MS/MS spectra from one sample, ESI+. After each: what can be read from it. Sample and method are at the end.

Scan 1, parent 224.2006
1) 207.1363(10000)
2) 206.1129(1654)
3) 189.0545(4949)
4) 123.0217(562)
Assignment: The ion is C14H26NO+. This scan alone may not settle the call. Much of the strong signal is not assigned to this ion. Elutes at 373 s.

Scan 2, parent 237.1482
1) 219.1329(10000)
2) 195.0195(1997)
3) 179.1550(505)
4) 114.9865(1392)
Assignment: The ion is C14H21O3+. This scan alone may not settle the call. Much of the strong signal is not assigned to this ion. Elutes at 376 s.

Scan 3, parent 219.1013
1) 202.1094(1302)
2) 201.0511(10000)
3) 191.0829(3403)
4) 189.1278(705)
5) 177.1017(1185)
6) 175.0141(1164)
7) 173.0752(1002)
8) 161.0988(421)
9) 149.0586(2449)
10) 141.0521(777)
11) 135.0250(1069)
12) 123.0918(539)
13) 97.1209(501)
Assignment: The ion is C13H15O3+. This scan alone may not settle the call. Much of the strong signal is not assigned to this ion. Elutes at 377 s.

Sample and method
Species: Homo sapiens
Acquired on: LTQ Orbitrap Velos
Sample: method: lipidomics, positive mode; material: Calu-3 2B4 cells; time: 24 hours; treatment: mock infection
Title: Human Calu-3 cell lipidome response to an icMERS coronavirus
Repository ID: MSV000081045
